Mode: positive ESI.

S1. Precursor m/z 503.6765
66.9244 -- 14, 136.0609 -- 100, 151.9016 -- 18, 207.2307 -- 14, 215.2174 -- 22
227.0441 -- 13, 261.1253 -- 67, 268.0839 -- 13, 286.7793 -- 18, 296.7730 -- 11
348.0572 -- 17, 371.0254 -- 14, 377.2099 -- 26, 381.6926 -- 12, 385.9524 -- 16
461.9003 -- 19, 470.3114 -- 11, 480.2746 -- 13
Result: Likely multiply charged ion. Another ion of the same compound would help confirm this. The spectrum may be mixed. It comes off at 11.2 min. Energy setting: 15.

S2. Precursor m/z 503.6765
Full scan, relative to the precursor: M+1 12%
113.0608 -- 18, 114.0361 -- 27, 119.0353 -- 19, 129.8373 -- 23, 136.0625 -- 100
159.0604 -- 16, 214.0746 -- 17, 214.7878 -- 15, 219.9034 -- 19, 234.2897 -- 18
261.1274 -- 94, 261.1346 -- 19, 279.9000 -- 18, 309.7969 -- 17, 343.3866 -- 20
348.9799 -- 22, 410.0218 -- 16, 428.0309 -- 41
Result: Likely multiply charged ion. Another ion of the same compound would help confirm this. It comes off at 11.3 min. Energy setting: 15.

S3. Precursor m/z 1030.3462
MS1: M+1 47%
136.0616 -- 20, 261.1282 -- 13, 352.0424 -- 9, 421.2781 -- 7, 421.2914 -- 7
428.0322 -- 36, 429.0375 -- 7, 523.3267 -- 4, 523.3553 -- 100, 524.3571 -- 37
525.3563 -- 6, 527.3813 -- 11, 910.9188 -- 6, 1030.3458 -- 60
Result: Composition C39H67N7O17P3S+; not identified further. Some main peaks are unassigned, so the spectrum may be mixed. It comes off at 11.3 min. Energy setting: 15.

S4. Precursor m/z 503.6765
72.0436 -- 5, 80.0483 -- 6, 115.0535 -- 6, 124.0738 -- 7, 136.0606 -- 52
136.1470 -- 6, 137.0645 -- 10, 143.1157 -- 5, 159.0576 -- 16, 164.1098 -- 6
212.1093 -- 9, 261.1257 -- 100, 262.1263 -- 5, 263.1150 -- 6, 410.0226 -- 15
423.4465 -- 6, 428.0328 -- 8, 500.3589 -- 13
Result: Likely multiply charged ion. Another ion of the same compound would help confirm this. The spectrum may be mixed. It comes off at 11.2 min. Energy setting: 15.

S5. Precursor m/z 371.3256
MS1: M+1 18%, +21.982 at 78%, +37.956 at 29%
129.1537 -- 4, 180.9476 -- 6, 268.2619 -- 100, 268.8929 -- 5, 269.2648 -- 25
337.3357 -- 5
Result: Ion formula probably C21H43N2O3+. A better scan would help confirm this. It comes off at 11.3 min. Energy setting: 15.
Peaks: 268.2619: C17H34NO+

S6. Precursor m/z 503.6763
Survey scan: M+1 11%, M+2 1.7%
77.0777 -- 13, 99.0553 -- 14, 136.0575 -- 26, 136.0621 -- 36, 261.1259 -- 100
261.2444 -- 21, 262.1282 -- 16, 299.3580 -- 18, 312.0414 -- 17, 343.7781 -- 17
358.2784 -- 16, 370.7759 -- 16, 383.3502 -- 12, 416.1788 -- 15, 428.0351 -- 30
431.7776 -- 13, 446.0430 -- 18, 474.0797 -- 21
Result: Likely multiply charged ion. Another ion of the same compound would help confirm this. It comes off at 11.3 min. Energy setting: 15.

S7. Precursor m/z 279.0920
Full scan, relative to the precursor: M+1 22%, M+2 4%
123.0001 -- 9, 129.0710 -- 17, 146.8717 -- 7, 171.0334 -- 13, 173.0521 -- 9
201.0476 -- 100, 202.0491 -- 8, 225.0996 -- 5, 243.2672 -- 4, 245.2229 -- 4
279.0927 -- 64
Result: [M+H]+ of C18H15OP; best candidate, uncertain: Triphenylphosphine oxide, O=P(c1ccccc1)(c1ccccc1)c1ccccc1. Likely class: Benzene and substituted derivatives. It comes off at 11.3 min. Energy setting: 15.
Chance of each structure for C18H15OP [M+H]+: Triphenylphosphine oxide, O=P(c1ccccc1)(c1ccccc1)c1ccccc1, p=0.68; other, p=0.32
Peaks: 123.0001: C6H4OP+; 201.0476: C12H10OP+ (loss of C6H6); 279.0927: C18H16OP+ (precursor)

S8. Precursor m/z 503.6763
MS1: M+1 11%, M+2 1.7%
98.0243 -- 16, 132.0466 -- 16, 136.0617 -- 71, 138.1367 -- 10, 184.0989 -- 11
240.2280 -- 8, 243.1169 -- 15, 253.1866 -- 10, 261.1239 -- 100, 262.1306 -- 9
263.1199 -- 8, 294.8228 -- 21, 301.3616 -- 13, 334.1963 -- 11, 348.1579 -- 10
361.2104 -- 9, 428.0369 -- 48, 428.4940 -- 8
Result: Unassigned. It comes off at 11.3 min. Energy setting: 15.

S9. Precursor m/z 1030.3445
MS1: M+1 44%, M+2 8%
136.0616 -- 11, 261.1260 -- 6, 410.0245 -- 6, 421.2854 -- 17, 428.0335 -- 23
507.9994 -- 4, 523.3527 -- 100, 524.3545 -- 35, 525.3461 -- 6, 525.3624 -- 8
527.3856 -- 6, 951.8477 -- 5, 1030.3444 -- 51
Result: Composition C39H67N7O17P3S+; not identified further. Some main peaks are unassigned, so the spectrum may be mixed. It comes off at 11.2 min. Energy setting: 15.

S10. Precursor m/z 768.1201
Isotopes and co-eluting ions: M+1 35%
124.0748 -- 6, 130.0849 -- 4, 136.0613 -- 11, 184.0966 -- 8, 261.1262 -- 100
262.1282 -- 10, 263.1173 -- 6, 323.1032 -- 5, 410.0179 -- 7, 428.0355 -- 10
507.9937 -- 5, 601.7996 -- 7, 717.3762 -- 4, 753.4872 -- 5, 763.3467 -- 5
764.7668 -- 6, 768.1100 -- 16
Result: [M+H]+ of C21H36N7O16P3S, probably Coenzyme a, CC(C)(COP(=O)(O)OP(=O)(O)OCC1OC(n2cnc3c(N)ncnc32)C(O)C1OP(=O)(O)O)C(O)C(=O)NCCC(=O)NCCS. It comes off at 11.3 min. Energy setting: 15.
Chance of each structure for C21H36N7O16P3S [M+H]+: Coenzyme a, CC(C)(COP(=O)(O)OP(=O)(O)OCC1OC(n2cnc3c(N)ncnc32)C(O)C1OP(=O)(O)O)C(O)C(=O)NCCC(=O)NCCS, p=0.79; CC(C)(COP(=O)(O)OP(=O)(O)OCC1OC(n2cnc3c(N)ncnc32)C(OP(=O)(O)O)C1O)C(O)C(=O)NCCC(=O)NCCS, p=0.12; CC(C)(CC(O)C(=O)NCCC(=O)NCCS)OP(=O)(O)OP(=O)(O)OCC1OC(n2cnc3c(N)ncnc32)C(O)C1OP(=O)(O)O, p=0.05; other, p=0.04

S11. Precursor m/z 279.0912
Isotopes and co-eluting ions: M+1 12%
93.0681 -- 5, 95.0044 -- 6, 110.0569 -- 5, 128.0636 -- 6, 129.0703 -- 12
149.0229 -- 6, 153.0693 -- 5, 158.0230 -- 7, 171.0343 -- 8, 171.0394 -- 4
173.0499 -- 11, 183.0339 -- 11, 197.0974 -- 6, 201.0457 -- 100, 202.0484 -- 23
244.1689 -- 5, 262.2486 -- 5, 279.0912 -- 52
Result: [M+H]+ of C18H15OP; best candidate, uncertain: Triphenylphosphine oxide, O=P(c1ccccc1)(c1ccccc1)c1ccccc1. Likely class: Benzene and substituted derivatives. It comes off at 11.3 min. Energy setting: 15.
Chance of each structure for C18H15OP [M+H]+: Triphenylphosphine oxide, O=P(c1ccccc1)(c1ccccc1)c1ccccc1, p=0.68; other, p=0.32
Peaks: 201.0457: C12H10OP+ (loss of C6H6); 279.0912: C18H16OP+ (precursor)

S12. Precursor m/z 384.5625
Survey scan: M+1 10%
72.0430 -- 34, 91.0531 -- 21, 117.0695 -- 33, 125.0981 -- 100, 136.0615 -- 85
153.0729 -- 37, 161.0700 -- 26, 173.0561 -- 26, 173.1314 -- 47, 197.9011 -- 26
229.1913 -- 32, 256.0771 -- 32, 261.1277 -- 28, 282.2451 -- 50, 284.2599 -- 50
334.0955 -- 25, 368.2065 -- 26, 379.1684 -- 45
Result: Unknown. It comes off at 11.2 min. Energy setting: 15.

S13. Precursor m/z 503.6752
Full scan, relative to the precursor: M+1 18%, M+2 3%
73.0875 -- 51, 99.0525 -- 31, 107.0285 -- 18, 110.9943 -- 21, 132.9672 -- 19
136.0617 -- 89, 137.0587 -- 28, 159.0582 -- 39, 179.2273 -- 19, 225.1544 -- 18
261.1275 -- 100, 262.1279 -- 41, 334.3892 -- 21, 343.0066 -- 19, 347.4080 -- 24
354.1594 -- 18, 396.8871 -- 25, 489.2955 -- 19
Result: Likely multiply charged ion. Another ion of the same compound would help confirm this. It comes off at 11.2 min. Energy setting: 15.

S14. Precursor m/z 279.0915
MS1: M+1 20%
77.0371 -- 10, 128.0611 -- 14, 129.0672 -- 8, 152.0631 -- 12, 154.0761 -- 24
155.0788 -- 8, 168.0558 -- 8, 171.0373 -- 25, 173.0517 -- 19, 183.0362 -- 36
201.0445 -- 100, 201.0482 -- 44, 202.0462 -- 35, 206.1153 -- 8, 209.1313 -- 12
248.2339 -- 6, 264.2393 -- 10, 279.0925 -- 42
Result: [M+H]+ of C18H15OP; best candidate, uncertain: Triphenylphosphine oxide, O=P(c1ccccc1)(c1ccccc1)c1ccccc1. It comes off at 11.2 min. Energy setting: 15.

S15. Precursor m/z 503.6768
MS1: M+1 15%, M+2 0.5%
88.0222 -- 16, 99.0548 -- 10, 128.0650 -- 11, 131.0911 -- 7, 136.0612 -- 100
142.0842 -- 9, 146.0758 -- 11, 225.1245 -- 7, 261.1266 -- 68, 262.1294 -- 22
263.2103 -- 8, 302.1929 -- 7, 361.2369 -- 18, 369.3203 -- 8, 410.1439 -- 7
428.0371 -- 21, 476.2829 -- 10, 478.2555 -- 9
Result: Likely multiply charged ion. Another ion of the same compound would help confirm this. It comes off at 11.2 min. Energy setting: 15.

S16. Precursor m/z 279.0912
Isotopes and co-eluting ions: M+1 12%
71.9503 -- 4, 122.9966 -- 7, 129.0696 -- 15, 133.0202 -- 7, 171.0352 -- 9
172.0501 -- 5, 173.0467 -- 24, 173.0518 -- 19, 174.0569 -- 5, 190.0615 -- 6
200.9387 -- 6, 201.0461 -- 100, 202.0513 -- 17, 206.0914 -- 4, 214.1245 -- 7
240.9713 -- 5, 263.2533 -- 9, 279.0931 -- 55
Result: [M+H]+ of C18H15OP, probably Triphenylphosphine oxide, O=P(c1ccccc1)(c1ccccc1)c1ccccc1. Likely class: Benzene and substituted derivatives. It comes off at 11.3 min. Energy setting: 15.
Chance of each structure for C18H15OP [M+H]+: Triphenylphosphine oxide, O=P(c1ccccc1)(c1ccccc1)c1ccccc1, p=0.88; other, p=0.12
Peaks: 201.0461: C12H10OP+ from *P(=O)(c1ccccc1)c1ccccc1; 279.0931: C18H16OP+ (precursor)

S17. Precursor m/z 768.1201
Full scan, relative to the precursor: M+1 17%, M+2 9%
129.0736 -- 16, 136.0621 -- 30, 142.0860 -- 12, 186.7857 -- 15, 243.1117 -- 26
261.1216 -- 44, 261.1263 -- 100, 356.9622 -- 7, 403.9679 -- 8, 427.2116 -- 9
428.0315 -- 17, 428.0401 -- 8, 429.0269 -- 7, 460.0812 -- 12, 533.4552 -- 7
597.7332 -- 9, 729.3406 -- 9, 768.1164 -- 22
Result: [M+H]+ of C21H36N7O16P3S, probably Coenzyme a, CC(C)(COP(=O)(O)OP(=O)(O)OCC1OC(n2cnc3c(N)ncnc32)C(O)C1OP(=O)(O)O)C(O)C(=O)NCCC(=O)NCCS. Likely class: Purine nucleotides. It comes off at 11.3 min. Energy setting: 15.
Chance of each structure for C21H36N7O16P3S [M+H]+: Coenzyme a, CC(C)(COP(=O)(O)OP(=O)(O)OCC1OC(n2cnc3c(N)ncnc32)C(O)C1OP(=O)(O)O)C(O)C(=O)NCCC(=O)NCCS, p=0.78; CC(C)(COP(=O)(O)OP(=O)(O)OCC1OC(n2cnc3c(N)ncnc32)C(OP(=O)(O)O)C1O)C(O)C(=O)NCCC(=O)NCCS, p=0.06; CC(C)(CC(O)C(=O)NCCC(=O)NCCS)OP(=O)(O)OP(=O)(O)OCC1OC(n2cnc3c(N)ncnc32)C(O)C1OP(=O)(O)O, p=0.05; CC(C)(COP(=O)(OCC1OC(n2cnc3c(N)ncnc32)C(O)C1OP(=O)(O)O)OP(=O)(O)O)C(O)C(=O)NCCC(=O)NCCS, p=0.03; other, p=0.08
Peaks: 129.0736: C7H13S+; 768.1164: C21H37N7O16P3S+ (precursor)

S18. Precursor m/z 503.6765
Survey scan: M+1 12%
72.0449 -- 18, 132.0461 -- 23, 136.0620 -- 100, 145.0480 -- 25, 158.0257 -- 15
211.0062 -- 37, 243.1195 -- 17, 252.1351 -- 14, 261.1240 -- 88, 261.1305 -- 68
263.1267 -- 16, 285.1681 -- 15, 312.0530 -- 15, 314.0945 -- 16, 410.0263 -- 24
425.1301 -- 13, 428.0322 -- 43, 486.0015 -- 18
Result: Likely multiply charged ion. Another ion of the same compound would help confirm this. It comes off at 11.3 min. Energy setting: 15.

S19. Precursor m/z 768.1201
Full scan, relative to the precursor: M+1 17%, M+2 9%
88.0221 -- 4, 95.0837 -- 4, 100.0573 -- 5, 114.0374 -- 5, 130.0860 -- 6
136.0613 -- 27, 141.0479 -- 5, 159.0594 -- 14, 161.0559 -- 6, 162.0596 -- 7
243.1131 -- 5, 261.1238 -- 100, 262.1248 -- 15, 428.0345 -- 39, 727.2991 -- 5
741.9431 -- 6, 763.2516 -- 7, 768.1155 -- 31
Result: [M+H]+ of C21H36N7O16P3S, probably Coenzyme a, CC(C)(COP(=O)(O)OP(=O)(O)OCC1OC(n2cnc3c(N)ncnc32)C(O)C1OP(=O)(O)O)C(O)C(=O)NCCC(=O)NCCS. Likely class: Purine nucleotides. It comes off at 11.3 min. Energy setting: 15.
Chance of each structure for C21H36N7O16P3S [M+H]+: Coenzyme a, CC(C)(COP(=O)(O)OP(=O)(O)OCC1OC(n2cnc3c(N)ncnc32)C(O)C1OP(=O)(O)O)C(O)C(=O)NCCC(=O)NCCS, p=0.77; CC(C)(COP(=O)(O)OP(=O)(O)OCC1OC(n2cnc3c(N)ncnc32)C(OP(=O)(O)O)C1O)C(O)C(=O)NCCC(=O)NCCS, p=0.08; CC(C)(COP(=O)(OCC1OC(n2cnc3c(N)ncnc32)C(O)C1OP(=O)(O)O)OP(=O)(O)O)C(O)C(=O)NCCC(=O)NCCS, p=0.03; other, p=0.12
Peaks: 88.0221: C3H6NS+; 95.0837: C7H11+; 114.0374: C5H8NS+; 130.0860: C6H12NO2+; 159.0594: C6H11N2OS+; 768.1155: C21H37N7O16P3S+ (precursor)

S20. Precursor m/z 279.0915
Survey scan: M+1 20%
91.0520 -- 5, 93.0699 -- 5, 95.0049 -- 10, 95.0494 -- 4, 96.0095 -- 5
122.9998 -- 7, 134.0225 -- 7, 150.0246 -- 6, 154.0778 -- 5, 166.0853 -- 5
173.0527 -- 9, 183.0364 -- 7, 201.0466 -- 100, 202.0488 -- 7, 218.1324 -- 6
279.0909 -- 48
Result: [M+H]+ of C18H15OP; best candidate, uncertain: Triphenylphosphine oxide, O=P(c1ccccc1)(c1ccccc1)c1ccccc1. It comes off at 11.2 min. Energy setting: 15.
Chance of each structure for C18H15OP [M+H]+: Triphenylphosphine oxide, O=P(c1ccccc1)(c1ccccc1)c1ccccc1, p=0.68; other, p=0.32
Peaks: 122.9998: C6H4OP+; 201.0466: C12H10OP+ (loss of C6H6); 279.0909: C18H16OP+ (precursor)

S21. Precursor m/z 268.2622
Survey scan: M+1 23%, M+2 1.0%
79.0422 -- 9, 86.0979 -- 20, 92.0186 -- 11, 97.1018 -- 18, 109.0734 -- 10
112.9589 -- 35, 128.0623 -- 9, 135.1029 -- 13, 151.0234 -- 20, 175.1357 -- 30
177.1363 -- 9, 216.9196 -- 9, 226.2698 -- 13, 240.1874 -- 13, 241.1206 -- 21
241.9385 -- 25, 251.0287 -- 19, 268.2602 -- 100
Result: No annotation. It comes off at 11.3 min. Energy setting: 15.

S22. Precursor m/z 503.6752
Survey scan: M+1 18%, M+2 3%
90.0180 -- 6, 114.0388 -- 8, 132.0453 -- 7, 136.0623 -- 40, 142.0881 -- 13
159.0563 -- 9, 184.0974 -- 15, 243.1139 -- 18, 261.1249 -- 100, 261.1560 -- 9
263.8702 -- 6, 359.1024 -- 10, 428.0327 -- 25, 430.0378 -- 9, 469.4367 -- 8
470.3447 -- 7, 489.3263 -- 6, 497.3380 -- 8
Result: Likely multiply charged ion. Another ion of the same compound would help confirm this. It comes off at 11.2 min. Energy setting: 15.

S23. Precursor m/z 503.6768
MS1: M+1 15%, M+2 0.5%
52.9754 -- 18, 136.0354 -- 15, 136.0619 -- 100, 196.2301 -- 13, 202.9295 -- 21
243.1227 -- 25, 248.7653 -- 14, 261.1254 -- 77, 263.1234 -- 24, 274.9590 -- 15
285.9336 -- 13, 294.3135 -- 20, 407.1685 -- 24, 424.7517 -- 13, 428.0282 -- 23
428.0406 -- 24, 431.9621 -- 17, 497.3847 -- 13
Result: Likely multiply charged ion. Another ion of the same compound would help confirm this. It comes off at 11.2 min. Energy setting: 15.

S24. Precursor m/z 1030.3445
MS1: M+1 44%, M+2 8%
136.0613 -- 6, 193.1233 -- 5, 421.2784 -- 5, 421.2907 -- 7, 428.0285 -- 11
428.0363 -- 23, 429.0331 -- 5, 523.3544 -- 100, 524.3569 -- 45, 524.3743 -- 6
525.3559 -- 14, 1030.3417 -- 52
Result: Composition C39H67N7O17P3S+; not identified further. Some main peaks are unassigned, so the spectrum may be mixed. It comes off at 11.2 min. Energy setting: 15.

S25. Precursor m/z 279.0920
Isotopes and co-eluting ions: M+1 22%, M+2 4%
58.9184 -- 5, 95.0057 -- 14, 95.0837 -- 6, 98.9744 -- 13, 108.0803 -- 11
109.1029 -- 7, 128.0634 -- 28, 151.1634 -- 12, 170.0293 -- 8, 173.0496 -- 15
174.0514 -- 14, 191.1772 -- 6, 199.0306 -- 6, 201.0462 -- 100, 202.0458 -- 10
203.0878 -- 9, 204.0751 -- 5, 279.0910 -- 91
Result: [M+H]+ of C18H15OP; best candidate, uncertain: Triphenylphosphine oxide, O=P(c1ccccc1)(c1ccccc1)c1ccccc1. Likely class: Benzene and substituted derivatives. It comes off at 11.3 min. Energy setting: 15.
Chance of each structure for C18H15OP [M+H]+: Triphenylphosphine oxide, O=P(c1ccccc1)(c1ccccc1)c1ccccc1, p=0.62; other, p=0.38
Peaks: 199.0306: C12H8OP+ (loss of C6H8); 201.0462: C12H10OP+ (loss of C6H6); 279.0910: C18H16OP+ (precursor)

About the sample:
Instrument: Waters SYNAPT G2-S
